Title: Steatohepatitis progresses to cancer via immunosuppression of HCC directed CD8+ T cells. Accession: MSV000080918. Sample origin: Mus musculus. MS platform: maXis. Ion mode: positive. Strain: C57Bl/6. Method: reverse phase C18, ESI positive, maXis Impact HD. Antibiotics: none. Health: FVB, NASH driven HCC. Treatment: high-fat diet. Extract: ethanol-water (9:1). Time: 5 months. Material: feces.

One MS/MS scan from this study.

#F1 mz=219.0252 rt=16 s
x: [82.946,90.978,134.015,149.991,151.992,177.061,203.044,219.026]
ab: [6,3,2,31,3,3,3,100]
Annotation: Reads as inorganic or metal-containing ion. A better scan would help confirm this. (p = 0.78)
